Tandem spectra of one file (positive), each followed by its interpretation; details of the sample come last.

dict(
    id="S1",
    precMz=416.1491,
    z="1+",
    msms=[(69.0705, 29, "C5H9+"), (119.0857, 27, "C9H11+"), (120.0896, 3), (155.8900, 3), (184.1121, 5, "C13H14N+"), (249.0714, 3), (266.1154, 4), (274.0858, 14, "C18H12NO2+"), (302.0803, 41, "C19H12NO3+"), (303.0851, 6), (304.0973, 6, "C19H14NO3+"), (314.0778, 4), (370.1431, 100, "C24H20NO3+ (loss of CH2O2)"), (371.1471, 14), (398.1408, 5, "C25H20NO4+ (loss of H2O)")]
)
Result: Best ion formula, uncertain: C25H22NO5+. (p = 0.81). RT 12.7 min.

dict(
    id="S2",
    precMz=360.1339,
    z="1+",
    msms=[(72.0049, 4), (141.0260, 2), (185.0709, 38, "C11H9N2O+"), (213.0659, 36, "C12H9N2O2+"), (266.8464, 2), (296.1178, 3), (314.1281, 100, "C20H16N3O+ (loss of CH2O2)"), (315.1318, 9), (360.1342, 70, "precursor")]
)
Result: [M+H]+ of C21H17N3O3, probably O=C(NC(Cc1ccccc1)C(=O)O)c1nccc2c1[nH]c1ccccc12. Likely class: Carboxylic acids and derivatives. (p = 0.74). RT 12.7 min.
Possible structures for C21H17N3O3 [M+H]+ (probability): O=C(NC(Cc1ccccc1)C(=O)O)c1nccc2c1[nH]c1ccccc12 0.74; none of these 0.26

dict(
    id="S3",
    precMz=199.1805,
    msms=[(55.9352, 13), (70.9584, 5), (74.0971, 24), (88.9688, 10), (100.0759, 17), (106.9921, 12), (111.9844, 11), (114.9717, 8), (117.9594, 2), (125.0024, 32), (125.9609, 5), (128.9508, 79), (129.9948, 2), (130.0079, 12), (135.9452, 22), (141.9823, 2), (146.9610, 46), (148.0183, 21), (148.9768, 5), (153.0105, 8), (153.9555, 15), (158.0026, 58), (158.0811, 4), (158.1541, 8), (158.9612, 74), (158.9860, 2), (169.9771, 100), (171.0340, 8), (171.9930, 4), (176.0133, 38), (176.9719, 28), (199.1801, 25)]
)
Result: Best ion formula, uncertain: C11H23N2O+. This spectrum alone may not be enough to confirm it. Some main peaks are unassigned, so the spectrum may be mixed. RT 12.7 min.

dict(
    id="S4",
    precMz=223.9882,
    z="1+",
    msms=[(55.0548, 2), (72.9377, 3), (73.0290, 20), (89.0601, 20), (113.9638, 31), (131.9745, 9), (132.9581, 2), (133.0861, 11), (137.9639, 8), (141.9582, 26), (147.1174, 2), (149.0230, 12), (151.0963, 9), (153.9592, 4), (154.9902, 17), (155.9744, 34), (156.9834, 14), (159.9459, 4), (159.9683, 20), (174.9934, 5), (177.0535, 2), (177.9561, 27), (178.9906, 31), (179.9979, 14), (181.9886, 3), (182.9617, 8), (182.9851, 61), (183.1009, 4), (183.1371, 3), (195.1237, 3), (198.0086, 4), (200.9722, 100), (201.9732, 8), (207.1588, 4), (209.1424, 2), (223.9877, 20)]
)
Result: Likely inorganic or metal-containing ion. (p = 0.80). RT 12.7 min.

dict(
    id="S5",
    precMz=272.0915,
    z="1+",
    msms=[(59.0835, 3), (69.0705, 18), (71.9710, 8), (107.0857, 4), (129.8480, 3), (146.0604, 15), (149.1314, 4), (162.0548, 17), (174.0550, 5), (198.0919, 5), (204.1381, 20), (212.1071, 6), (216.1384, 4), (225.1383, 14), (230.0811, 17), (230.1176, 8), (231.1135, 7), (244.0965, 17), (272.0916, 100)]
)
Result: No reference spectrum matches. No confident formula. Mass differences fit CO to 244.0965, C2H2O to 230.0811, C2H2O3 to 198.0919. By mass alone: 107.0857 C8H11+, 69.0705 C5H9+. RT 12.7 min.

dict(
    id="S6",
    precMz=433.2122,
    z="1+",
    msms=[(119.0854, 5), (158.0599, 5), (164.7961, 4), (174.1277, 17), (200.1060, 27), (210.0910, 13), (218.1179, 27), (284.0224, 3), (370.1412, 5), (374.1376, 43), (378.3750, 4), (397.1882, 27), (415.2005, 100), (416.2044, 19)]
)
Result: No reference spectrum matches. Ranked ion formulas (unconfirmed): C18H33N4O6S+ (82% of fragment height). Mass differences fit H2O to 415.2005, C3H9N to 374.1376. By mass alone: 174.1277 C12H16N+. RT 12.7 min.

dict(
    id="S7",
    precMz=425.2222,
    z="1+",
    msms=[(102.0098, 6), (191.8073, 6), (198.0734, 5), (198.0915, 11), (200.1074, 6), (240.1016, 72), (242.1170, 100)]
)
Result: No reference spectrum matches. Ranked ion formulas (unconfirmed): C28H29N2O2+ (85% of fragment height); C20H33N4O4S+ (85% of fragment height). The first would be C28H28N2O2 as [M+H]+. If C28H29N2O2+: fragment formulas: 242.1170 C15H16NO2+, 240.1016 C15H14NO2+, 200.1074 C13H14NO+, 198.0915 C13H12NO+. RT 12.7 min.

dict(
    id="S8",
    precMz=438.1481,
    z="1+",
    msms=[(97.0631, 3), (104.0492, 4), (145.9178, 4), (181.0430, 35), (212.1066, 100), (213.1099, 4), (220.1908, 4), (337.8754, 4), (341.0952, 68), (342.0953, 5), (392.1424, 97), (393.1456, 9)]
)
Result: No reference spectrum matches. Ranked ion formulas (unconfirmed): C23H24N3O4S+ (82% of fragment height). The first would be C23H23N3O4S as [M+H]+. If C23H24N3O4S+: main product ions: 392.1424 C22H22N3O2S+, 342.0953 C22H16NOS+, 341.0952 C18H17N2O3S+, 181.0430 C8H9N2OS+. Mass differences fit CH2O2 to 392.1424. RT 12.8 min.

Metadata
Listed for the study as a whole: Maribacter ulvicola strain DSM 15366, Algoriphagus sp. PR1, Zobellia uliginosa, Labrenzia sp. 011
Sample metadata: extract: SPE with methanol steps (20, 50, 100%); medium: marine broth
Data set: SPE extracts of four marine bacteria cultured in marine broth
